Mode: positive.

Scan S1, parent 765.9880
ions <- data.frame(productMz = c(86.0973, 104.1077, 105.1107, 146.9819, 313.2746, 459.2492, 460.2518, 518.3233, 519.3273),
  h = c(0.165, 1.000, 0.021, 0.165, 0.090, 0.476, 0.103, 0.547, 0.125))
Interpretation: Small ions: 104.1077 C5H14NO+, 86.0973 C5H12N+. No confident formula. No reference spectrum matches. Observed at 3.9 min.

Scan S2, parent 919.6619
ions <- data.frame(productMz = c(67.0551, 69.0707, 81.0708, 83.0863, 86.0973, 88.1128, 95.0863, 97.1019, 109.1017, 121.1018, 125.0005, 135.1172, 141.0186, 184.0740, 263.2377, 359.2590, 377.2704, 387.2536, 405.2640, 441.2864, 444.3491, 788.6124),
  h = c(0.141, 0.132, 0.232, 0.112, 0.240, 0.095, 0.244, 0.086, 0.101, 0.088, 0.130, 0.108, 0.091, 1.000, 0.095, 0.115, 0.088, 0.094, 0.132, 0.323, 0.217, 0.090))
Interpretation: Small ions: 121.1018 C9H13+, 109.1017 C8H13+, 97.1019 C7H13+, 95.0863 C7H11+, 88.1128 C5H14N+, 86.0973 C5H12N+, 83.0863 C6H11+, 81.0708 C6H9+, 69.0707 C5H9+, 67.0551 C5H7+. No confident formula. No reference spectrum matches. Observed at 13.9 min.

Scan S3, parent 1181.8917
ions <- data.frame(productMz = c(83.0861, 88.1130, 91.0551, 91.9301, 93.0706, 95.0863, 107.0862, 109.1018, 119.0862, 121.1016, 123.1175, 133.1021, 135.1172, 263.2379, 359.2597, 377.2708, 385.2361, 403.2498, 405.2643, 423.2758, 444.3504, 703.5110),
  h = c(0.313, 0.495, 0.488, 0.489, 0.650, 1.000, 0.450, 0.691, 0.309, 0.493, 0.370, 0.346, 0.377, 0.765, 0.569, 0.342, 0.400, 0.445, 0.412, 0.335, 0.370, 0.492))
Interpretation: Small ions: 133.1021 C10H13+, 123.1175 C9H15+, 121.1016 C9H13+, 119.0862 C9H11+, 109.1018 C8H13+, 107.0862 C8H11+, 95.0863 C7H11+, 93.0706 C7H9+, 91.0551 C7H7+, 88.1130 C5H14N+, 83.0861 C6H11+. No confident formula. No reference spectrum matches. Observed at 15.5 min.

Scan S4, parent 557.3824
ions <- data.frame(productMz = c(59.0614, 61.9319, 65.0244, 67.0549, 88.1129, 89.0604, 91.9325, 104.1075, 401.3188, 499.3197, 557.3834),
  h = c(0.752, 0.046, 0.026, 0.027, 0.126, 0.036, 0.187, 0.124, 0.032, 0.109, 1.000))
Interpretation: Small ions: 104.1075 C5H14NO+, 88.1129 C5H14N+, 59.0614 C2H7N2+. No confident formula. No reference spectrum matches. Observed at 5.6 min.

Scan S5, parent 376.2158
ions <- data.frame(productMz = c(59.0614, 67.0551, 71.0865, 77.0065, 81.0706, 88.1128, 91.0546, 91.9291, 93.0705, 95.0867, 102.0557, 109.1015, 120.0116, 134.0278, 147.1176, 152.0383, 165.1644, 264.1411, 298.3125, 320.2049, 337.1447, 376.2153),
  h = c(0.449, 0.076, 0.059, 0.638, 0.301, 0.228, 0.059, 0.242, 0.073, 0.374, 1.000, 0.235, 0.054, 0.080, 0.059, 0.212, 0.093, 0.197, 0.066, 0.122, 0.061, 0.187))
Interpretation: Small ions: 147.1176 C11H15+, 102.0557 C4H8NO2+, 95.0867 C7H11+, 93.0705 C7H9+, 91.0546 C7H7+, 88.1128 C5H14N+, 81.0706 C6H9+, 71.0865 C5H11+, 67.0551 C5H7+, 59.0614 C2H7N2+. No confident formula. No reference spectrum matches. Observed at 2.5 min.

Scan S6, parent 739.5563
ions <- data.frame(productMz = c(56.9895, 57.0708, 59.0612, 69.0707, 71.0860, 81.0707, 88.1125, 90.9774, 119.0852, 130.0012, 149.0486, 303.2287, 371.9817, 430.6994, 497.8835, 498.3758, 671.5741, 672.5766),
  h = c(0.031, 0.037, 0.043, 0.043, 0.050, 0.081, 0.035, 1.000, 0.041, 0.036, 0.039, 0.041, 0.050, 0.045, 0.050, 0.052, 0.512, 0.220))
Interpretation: Small ions: 81.0707 C6H9+, 71.0860 C5H11+. No confident formula. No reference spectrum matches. Observed at 17.0 min.

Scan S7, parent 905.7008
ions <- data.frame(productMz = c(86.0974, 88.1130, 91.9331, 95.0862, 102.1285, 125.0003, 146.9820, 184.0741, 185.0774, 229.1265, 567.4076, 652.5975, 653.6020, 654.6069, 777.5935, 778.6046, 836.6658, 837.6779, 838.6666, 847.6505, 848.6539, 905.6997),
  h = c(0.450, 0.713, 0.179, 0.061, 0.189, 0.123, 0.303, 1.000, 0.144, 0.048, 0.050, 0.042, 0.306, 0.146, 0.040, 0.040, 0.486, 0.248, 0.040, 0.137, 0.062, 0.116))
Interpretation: Small ions: 102.1285 C6H16N+, 95.0862 C7H11+, 88.1130 C5H14N+, 86.0974 C5H12N+. No confident formula. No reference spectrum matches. Observed at 14.1 min.

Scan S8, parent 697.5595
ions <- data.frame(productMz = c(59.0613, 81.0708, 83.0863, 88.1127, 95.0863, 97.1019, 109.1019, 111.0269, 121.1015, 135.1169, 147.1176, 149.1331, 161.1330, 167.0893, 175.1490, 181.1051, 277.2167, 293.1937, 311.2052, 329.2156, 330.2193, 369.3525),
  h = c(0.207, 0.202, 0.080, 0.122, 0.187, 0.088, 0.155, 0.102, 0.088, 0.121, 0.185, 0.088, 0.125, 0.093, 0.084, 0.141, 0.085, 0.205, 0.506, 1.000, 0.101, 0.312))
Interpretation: Small ions: 149.1331 C11H17+, 147.1176 C11H15+, 109.1019 C8H13+, 97.1019 C7H13+, 95.0863 C7H11+, 88.1127 C5H14N+, 83.0863 C6H11+, 81.0708 C6H9+, 59.0613 C2H7N2+. No confident formula. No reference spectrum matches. Observed at 14.6 min.

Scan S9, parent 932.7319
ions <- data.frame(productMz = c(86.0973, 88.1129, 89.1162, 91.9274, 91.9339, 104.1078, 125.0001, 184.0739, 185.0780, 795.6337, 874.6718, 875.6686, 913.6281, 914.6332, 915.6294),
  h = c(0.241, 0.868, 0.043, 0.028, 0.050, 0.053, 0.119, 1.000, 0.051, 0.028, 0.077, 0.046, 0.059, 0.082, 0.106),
  annotation = c("C5H12N+", "C5H14N+", NA, NA, NA, "C5H14NO+", "C2H6O4P+", NA, NA, NA, NA, NA, NA, NA, NA))
Interpretation: Tentatively the lipid PS 46:0 (C52H102NO10P, [M+H]+). Estimated probability 0.56. Observed at 13.8 min.

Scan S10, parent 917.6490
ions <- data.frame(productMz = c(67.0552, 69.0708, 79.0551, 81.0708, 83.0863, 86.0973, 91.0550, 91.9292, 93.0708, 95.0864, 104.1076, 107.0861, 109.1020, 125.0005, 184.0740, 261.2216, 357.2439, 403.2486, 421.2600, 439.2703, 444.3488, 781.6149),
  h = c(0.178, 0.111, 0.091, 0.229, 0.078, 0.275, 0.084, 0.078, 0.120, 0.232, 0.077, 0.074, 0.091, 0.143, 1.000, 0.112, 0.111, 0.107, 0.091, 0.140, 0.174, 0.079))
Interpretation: Small ions: 109.1020 C8H13+, 107.0861 C8H11+, 104.1076 C5H14NO+, 95.0864 C7H11+, 93.0708 C7H9+, 91.0550 C7H7+, 86.0973 C5H12N+, 83.0863 C6H11+, 81.0708 C6H9+, 79.0551 C6H7+, 69.0708 C5H9+, 67.0552 C5H7+. No confident formula. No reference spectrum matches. Observed at 13.6 min.

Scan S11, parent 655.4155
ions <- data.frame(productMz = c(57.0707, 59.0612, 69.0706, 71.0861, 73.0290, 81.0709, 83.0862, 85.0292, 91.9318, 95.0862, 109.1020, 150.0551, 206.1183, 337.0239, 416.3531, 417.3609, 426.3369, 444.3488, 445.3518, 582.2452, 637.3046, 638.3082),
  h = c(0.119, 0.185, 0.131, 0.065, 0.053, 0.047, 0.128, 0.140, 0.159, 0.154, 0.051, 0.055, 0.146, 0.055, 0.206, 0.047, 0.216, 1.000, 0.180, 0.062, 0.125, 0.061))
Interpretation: Small ions: 109.1020 C8H13+, 95.0862 C7H11+, 85.0292 C4H5O2+, 83.0862 C6H11+, 73.0290 C3H5O2+, 71.0861 C5H11+, 69.0706 C5H9+, 59.0612 C2H7N2+, 57.0707 C4H9+. No confident formula. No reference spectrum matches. Observed at 6.9 min.

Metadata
Organism: Homo sapiens
Instrument: Q-Exactive
Preparation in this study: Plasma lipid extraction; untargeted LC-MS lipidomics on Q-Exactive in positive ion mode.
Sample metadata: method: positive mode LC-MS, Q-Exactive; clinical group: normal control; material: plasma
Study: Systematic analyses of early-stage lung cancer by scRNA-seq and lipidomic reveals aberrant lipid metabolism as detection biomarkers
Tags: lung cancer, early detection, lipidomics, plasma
